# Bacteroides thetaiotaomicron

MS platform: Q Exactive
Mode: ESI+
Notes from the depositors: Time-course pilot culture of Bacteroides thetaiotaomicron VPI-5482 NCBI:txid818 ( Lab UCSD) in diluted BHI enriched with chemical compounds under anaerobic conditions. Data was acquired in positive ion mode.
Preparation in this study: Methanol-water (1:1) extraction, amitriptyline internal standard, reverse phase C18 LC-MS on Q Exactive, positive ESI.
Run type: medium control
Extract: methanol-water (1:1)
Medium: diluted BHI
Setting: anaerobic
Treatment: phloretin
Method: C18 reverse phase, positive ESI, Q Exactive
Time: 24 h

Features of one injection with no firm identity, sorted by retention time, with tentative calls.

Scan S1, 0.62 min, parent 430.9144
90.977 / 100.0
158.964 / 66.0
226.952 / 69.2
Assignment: Likely salt cluster ion: C6H6O12Na7+.

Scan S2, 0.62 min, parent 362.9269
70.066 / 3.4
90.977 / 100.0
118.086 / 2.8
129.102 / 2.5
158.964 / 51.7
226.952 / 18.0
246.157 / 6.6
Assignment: Likely inorganic or metal-containing ion.

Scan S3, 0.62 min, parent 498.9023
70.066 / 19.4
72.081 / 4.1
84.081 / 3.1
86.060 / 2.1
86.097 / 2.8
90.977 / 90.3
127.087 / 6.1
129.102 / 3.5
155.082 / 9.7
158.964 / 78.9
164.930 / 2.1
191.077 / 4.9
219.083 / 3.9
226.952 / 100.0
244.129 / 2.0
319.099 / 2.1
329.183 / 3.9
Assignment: Likely salt cluster ion: C7H3O10F6Na6+.

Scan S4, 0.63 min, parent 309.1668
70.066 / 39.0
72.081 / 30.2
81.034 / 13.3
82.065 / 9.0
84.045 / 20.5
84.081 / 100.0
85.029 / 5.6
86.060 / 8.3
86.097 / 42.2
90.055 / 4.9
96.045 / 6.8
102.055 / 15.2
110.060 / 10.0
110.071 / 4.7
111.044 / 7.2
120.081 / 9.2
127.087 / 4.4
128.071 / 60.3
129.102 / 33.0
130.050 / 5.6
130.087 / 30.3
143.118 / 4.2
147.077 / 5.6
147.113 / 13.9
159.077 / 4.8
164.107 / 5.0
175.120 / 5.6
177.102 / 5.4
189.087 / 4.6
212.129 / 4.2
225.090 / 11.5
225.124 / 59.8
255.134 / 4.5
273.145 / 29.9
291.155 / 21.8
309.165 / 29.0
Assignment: Tentatively fructosyl-lysine, NC(CCCCNCC(=O)C(O)C(O)C(O)CO)C(=O)O (C12H24N2O7, [M+H]+). This scan alone may not settle the call.
Peak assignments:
- 309.165 = precursor
- 291.155 = C12H23N2O6+ loss of H2O
- 273.145 = C12H21N2O5+ loss of 2 H2O
- 255.134 = C12H19N2O4+ loss of 3 H2O
- 225.124 = C11H17N2O3+ loss of CH8O4
- 212.129 = C11H18NO3+ loss of CH7NO4
- 189.087 = C7H13N2O4+
- 177.102 = C10H13N2O+
- 164.107 = C10H14NO+
- 159.077 = C6H11N2O3+
- 147.113 = C6H15N2O2+
- 147.077 = C5H11N2O3+
- 143.118 = C7H15N2O+
- 130.087 = C6H12NO2+
- 130.050 = C5H8NO3+
- 129.102 = C6H13N2O+
- 128.071 = C6H10NO2+
- 127.087 = C6H11N2O+
- 120.081 = C8H10N+
- 111.044 = C6H7O2+
- 110.060 = C6H8NO+
- 102.055 = C4H8NO2+
- 96.045 = C5H6NO+
- 90.055 = C3H8NO2+
- 86.097 = C5H12N+
- 86.060 = C4H8NO+
- 85.029 = C4H5O2+
- 84.081 = C5H10N+
- 84.045 = C4H6NO+
- 82.065 = C5H8N+
- 81.034 = C5H5O+
- 72.081 = C4H10N+
- 70.066 = C4H8N+
Structure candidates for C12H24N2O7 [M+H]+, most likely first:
- fructosyl-lysine, NC(CCCCNCC(=O)C(O)C(O)C(O)CO)C(=O)O (66%)
- NCCCCC(NCC(=O)C(O)C(O)C(O)CO)C(=O)O (8%)
- not listed (26%)

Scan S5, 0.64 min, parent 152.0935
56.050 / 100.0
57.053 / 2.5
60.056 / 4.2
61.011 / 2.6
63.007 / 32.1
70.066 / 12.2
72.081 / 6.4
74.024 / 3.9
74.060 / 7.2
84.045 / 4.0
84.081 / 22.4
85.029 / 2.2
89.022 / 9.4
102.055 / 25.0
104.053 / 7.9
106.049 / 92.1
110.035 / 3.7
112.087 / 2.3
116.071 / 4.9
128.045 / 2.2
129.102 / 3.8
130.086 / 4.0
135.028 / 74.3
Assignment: Best ion formula, uncertain: C6H10N5+.

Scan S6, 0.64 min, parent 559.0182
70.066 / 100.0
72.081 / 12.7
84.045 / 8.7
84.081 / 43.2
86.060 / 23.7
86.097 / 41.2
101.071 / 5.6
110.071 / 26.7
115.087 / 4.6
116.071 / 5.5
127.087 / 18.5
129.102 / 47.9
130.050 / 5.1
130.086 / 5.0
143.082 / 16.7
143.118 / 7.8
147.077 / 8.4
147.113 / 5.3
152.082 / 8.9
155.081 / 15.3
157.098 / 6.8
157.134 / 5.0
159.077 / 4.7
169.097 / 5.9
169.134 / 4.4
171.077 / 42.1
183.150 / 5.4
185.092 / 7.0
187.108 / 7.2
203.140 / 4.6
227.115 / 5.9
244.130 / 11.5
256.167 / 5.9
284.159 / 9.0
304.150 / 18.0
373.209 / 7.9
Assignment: Small ions: 171.077 C7H11N2O3+, 157.098 C7H13N2O2+, 152.082 C7H10N3O+, 147.113 C6H15N2O2+, 147.077 C5H11N2O3+, 143.118 C7H15N2O+, 143.082 C6H11N2O2+, 130.050 C5H8NO3+, 129.102 C6H13N2O+, 127.087 C6H11N2O+, 116.071 C5H10NO2+, 110.071 C5H8N3+, 101.071 C4H9N2O+, 86.097 C5H12N+, 86.060 C4H8NO+, 84.081 C5H10N+, 84.045 C4H6NO+, 72.081 C4H10N+, 70.066 C4H8N+.

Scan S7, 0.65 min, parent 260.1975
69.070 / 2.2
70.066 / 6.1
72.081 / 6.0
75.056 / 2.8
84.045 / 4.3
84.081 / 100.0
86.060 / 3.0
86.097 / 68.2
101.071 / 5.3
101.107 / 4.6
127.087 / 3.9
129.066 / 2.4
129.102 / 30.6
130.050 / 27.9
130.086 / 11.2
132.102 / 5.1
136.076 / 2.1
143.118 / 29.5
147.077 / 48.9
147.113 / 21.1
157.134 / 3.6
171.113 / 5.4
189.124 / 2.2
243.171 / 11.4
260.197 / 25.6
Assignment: Likely H-Lys-Leu-OH, CC(C)CC(NC(=O)C(N)CCCCN)C(=O)O or a close isomer (C12H25N3O3, [M+H]+). Class: Carboxylic acids and derivatives.
Peak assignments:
- 260.197 = precursor
- 243.171 = C12H23N2O3+ loss of NH3
- 171.113 = C8H15N2O2+ loss of C4H11NO
- 147.113 = C6H15N2O2+
- 147.077 = C5H11N2O3+
- 143.118 = C7H15N2O+
- 132.102 = C6H14NO2+
- 130.086 = C6H12NO2+
- 130.050 = C5H8NO3+
- 129.102 = C6H13N2O+
- 101.107 = C5H13N2+
- 101.071 = C4H9N2O+
- 86.097 = C5H12N+
- 84.081 = C5H10N+
- 84.045 = C4H6NO+
- 72.081 = C4H10N+
- 70.066 = C4H8N+
Structure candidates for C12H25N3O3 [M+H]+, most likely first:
- Lysyl-Isoleucine, CCC(C)C(NC(=O)C(N)CCCCN)C(=O)O (9%)
- isoleucyl-lysine, CCC(C)C(N)C(=O)NC(CCCCN)C(=O)O (5%)
- H-Lys-Leu-OH, CC(C)CC(NC(=O)C(N)CCCCN)C(=O)O (5%)
- 6-amino-2-(2-aminohexanoylamino)hexanoic acid, CCCCC(N)C(=O)NC(CCCCN)C(=O)O (3%)
- not listed (78%)

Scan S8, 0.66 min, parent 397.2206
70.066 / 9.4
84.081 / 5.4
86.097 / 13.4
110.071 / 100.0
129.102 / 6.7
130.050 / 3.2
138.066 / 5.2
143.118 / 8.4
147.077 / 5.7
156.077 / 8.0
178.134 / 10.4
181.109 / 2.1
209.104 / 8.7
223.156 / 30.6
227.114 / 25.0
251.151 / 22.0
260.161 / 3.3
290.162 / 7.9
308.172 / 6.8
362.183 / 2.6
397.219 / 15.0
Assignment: [M+H]+ of C17H28N6O5; a weak lead is CC(C)CC(NC(=O)C(N)Cc1cnc[nH]1)C(=O)NC(CCC(N)=O)C(=O)O or something close to it. Class: Polypeptides.
Peak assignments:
- 397.219 = precursor
- 308.172 = C14H22N5O3+ loss of C3H7NO2
- 290.162 = C14H20N5O2+
- 251.151 = C12H19N4O2+
- 227.114 = C9H15N4O3+
- 223.156 = C11H19N4O+
- 209.104 = C9H13N4O2+
- 178.134 = C10H16N3+
- 156.077 = C6H10N3O2+
- 147.077 = C5H11N2O3+
- 143.118 = C7H15N2O+
- 138.066 = C6H8N3O+
- 129.102 = C6H13N2O+
- 110.071 = C5H8N3+
- 86.097 = C5H12N+
- 84.081 = C5H10N+
- 70.066 = C4H8N+
Structure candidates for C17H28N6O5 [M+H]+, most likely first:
- CC(C)CC(NC(=O)C(N)Cc1cnc[nH]1)C(=O)NC(CCC(N)=O)C(=O)O (6%)
- CCC(C)C(NC(=O)C(N)Cc1cnc[nH]1)C(=O)NC(CCC(N)=O)C(=O)O (4%)
- not listed (90%)

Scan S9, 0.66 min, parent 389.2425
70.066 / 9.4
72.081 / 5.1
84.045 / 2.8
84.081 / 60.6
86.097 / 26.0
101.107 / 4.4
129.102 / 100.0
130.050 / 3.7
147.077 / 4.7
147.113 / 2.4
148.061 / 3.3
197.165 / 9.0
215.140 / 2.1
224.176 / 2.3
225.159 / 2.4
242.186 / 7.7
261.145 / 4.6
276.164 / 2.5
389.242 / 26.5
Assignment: Small ions: 129.102 C6H13N2O+, 86.097 C5H12N+, 84.081 C5H10N+, 72.081 C4H10N+, 70.066 C4H8N+.

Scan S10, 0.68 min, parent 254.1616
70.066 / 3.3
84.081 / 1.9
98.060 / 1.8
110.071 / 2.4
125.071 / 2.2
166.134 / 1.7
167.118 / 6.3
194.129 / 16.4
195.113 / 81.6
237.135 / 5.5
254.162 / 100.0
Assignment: [M+H]+ of C11H19N5O2; a weak lead is Verpacamide A, NC(N)=NCCCC1NC(=O)C2CCCN2C1=O or something close to it. Class: Carboxylic acids and derivatives.
Peak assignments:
- 254.162 = precursor
- 237.135 = C11H17N4O2+ loss of NH3
- 195.113 = C10H15N2O2+ loss of CH5N3
- 194.129 = C10H16N3O+ loss of CH4N2O
- 167.118 = C9H15N2O+ loss of C2H5N3O
Structure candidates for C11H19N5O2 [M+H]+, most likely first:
- Verpacamide A, NC(N)=NCCCC1NC(=O)C2CCCN2C1=O (60%)
- not listed (40%)

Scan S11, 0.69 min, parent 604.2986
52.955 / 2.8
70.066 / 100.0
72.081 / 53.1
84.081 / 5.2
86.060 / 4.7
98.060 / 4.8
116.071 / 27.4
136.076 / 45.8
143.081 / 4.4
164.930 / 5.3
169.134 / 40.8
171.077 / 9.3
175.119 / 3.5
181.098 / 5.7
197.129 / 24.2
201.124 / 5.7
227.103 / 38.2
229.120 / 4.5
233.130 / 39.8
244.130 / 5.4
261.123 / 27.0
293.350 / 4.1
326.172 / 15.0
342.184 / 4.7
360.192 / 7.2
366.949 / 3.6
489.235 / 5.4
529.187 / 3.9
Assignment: Likely beta-casochemotide-1, CC(C)C(NC(=O)C1CCCN1C(=O)C(N)Cc1ccc(O)cc1)C(=O)NC(CCC(=O)O)C(=O)N1CCCC1C(=O)O or a close isomer (C29H41N5O9, [M+H]+). Class: Polypeptides.
Peak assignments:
- 489.235 = C24H33N4O7+
- 360.192 = C19H26N3O4+
- 326.172 = C15H24N3O5+
- 244.130 = C10H18N3O4+
- 233.130 = C13H17N2O2+
- 227.103 = C10H15N2O4+
- 201.124 = C9H17N2O3+
- 197.129 = C10H17N2O2+
- 181.098 = C9H13N2O2+
- 171.077 = C7H11N2O3+
- 169.134 = C9H17N2O+
- 143.081 = C6H11N2O2+
- 136.076 = C8H10NO+
- 116.071 = C5H10NO2+
- 98.060 = C5H8NO+
- 86.060 = C4H8NO+
- 84.081 = C5H10N+
- 72.081 = C4H10N+
- 70.066 = C4H8N+
Structure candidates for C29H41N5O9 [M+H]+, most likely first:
- beta-casochemotide-1, CC(C)C(NC(=O)C1CCCN1C(=O)C(N)Cc1ccc(O)cc1)C(=O)NC(CCC(=O)O)C(=O)N1CCCC1C(=O)O (76%)
- not listed (24%)

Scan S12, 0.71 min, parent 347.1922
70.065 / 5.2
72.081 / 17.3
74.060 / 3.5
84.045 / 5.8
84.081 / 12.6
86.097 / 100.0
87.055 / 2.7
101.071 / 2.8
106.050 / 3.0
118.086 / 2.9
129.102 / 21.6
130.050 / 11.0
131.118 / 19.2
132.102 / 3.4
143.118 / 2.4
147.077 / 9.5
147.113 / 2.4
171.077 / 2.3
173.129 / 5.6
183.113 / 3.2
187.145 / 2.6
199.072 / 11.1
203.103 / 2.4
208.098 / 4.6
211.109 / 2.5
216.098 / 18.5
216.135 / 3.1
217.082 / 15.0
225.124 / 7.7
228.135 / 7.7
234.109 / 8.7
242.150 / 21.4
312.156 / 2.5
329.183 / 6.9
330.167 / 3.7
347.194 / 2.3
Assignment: [M+H]+ of C14H26N4O6; a weak lead is Ile-Gln-Ser, CCC(C)C(N)C(=O)NC(CCC(N)=O)C(=O)NC(CO)C(=O)O or something close to it. Class: Polypeptides.
Peak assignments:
- 347.194 = precursor
- 329.183 = C14H25N4O5+ loss of H2O
- 242.150 = C11H20N3O3+
- 234.109 = C8H16N3O5+
- 228.135 = C10H18N3O3+
- 225.124 = C11H17N2O3+
- 217.082 = C8H13N2O5+
- 216.098 = C8H14N3O4+
- 208.098 = C11H14NO3+
- 199.072 = C8H11N2O4+
- 173.129 = C8H17N2O2+
- 147.077 = C5H11N2O3+
- 131.118 = C6H15N2O+
- 130.050 = C5H8NO3+
- 129.102 = C6H13N2O+
- 86.097 = C5H12N+
- 84.081 = C5H10N+
- 84.045 = C4H6NO+
- 72.081 = C4H10N+
- 70.065 = C4H8N+
Structure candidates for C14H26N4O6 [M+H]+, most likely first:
- Ile-Gln-Ser, CCC(C)C(N)C(=O)NC(CCC(N)=O)C(=O)NC(CO)C(=O)O (20%)
- Leu-Gln-Ser, CC(C)CC(N)C(=O)NC(CCC(N)=O)C(=O)NC(CO)C(=O)O (12%)
- not listed (68%)

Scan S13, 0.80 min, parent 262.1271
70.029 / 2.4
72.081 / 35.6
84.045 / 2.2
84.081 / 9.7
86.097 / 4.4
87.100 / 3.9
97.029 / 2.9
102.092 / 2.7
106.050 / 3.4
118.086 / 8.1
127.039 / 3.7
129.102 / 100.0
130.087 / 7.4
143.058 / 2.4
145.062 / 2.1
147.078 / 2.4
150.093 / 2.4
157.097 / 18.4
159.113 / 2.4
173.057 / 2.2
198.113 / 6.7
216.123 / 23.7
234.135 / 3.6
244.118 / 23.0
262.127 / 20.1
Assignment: Small ions: 157.097 C7H13N2O2+, 130.087 C6H12NO2+, 129.102 C6H13N2O+, 118.086 C5H12NO2+, 84.081 C5H10N+, 72.081 C4H10N+.

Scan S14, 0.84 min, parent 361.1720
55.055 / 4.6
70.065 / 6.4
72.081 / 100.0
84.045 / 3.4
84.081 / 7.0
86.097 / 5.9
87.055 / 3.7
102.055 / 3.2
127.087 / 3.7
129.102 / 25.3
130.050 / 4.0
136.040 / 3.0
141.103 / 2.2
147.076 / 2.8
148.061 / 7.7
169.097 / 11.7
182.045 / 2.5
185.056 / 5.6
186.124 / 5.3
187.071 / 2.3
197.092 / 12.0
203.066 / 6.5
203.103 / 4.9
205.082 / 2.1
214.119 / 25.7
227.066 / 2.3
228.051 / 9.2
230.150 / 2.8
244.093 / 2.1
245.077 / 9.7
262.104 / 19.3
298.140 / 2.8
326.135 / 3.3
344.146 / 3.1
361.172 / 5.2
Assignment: [M+H]+ of C14H24N4O7; a weak lead is Val-Asn-Glu, CC(C)C(N)C(=O)NC(CC(N)=O)C(=O)NC(CCC(=O)O)C(=O)O or something close to it.
Peak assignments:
- 361.172 = precursor
- 262.104 = C9H16N3O6+ loss of C5H9NO
- 245.077 = C9H13N2O6+
- 228.051 = C9H10NO6+
- 214.119 = C9H16N3O3+
- 203.103 = C8H15N2O4+
- 203.066 = C7H11N2O5+
- 197.092 = C9H13N2O3+
- 186.124 = C8H16N3O2+
- 185.056 = C7H9N2O4+
- 169.097 = C8H13N2O2+
- 148.061 = C5H10NO4+
- 129.102 = C6H13N2O+
- 86.097 = C5H12N+
- 84.081 = C5H10N+
- 72.081 = C4H10N+
- 70.065 = C4H8N+
- 55.055 = C4H7+
Structure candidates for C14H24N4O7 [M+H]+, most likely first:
- Val-Asn-Glu, CC(C)C(N)C(=O)NC(CC(N)=O)C(=O)NC(CCC(=O)O)C(=O)O (61%)
- not listed (39%)

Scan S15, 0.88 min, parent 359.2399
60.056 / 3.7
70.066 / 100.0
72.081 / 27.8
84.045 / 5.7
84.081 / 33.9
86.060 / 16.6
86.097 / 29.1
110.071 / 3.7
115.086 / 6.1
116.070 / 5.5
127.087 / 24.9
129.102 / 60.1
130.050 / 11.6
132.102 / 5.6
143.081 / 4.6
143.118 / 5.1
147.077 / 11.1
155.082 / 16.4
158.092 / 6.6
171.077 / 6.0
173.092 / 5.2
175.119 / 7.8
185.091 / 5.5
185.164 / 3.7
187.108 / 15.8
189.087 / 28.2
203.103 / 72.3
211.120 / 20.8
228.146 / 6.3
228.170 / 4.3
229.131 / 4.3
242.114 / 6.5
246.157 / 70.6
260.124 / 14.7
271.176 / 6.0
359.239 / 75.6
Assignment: Best ion formula, uncertain: C15H31N6O4+.
Peak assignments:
- 359.239 = precursor
- 260.124 = C8H16N6O4+•
- 246.157 = C9H20N5O3+
- 242.114 = C10H16N3O4+
- 228.146 = C9H18N5O2+
- 211.120 = C9H15N4O2+
- 203.103 = C8H15N2O4+
- 189.087 = C7H13N2O4+
- 187.108 = C8H15N2O3+
- 175.119 = C6H15N4O2+
- 173.092 = C7H13N2O3+
- 171.077 = C7H11N2O3+
- 158.092 = C6H12N3O2+
- 155.082 = C7H11N2O2+
- 147.077 = C5H11N2O3+
- 143.118 = C7H15N2O+
- 143.081 = C6H11N2O2+
- 132.102 = C6H14NO2+
- 130.050 = C5H8NO3+
- 129.102 = C6H13N2O+
- 127.087 = C6H11N2O+
- 116.070 = C5H10NO2+
- 115.086 = C5H11N2O+
- 86.097 = C5H12N+
- 86.060 = C4H8NO+
- 84.081 = C5H10N+
- 84.045 = C4H6NO+
- 72.081 = C4H10N+
- 70.066 = C4H8N+

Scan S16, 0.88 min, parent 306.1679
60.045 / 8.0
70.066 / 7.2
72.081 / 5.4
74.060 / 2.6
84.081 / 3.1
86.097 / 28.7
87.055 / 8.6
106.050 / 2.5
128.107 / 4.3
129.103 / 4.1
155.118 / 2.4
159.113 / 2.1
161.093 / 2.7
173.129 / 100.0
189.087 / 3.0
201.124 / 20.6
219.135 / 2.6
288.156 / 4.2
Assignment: C12H24N3O6+; most likely C12H23N3O6 as [M+H]+. No structure assigned. Class: Polypeptides.
Peak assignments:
- 288.156 = C12H22N3O5+ loss of H2O
- 201.124 = C9H17N2O3+
- 173.129 = C8H17N2O2+
- 129.103 = C6H13N2O+
- 128.107 = C7H14NO+
- 87.055 = C3H7N2O+
- 86.097 = C5H12N+
- 72.081 = C4H10N+
- 70.066 = C4H8N+
- 60.045 = C2H6NO+
Structure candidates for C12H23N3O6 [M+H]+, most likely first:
- Ser-Leu-Ser, CC(C)CC(NC(=O)C(N)CO)C(=O)NC(CO)C(=O)O (16%)
- Ser-Ile-Ser, CCC(C)C(NC(=O)C(N)CO)C(=O)NC(CO)C(=O)O (4%)
- not listed (80%)
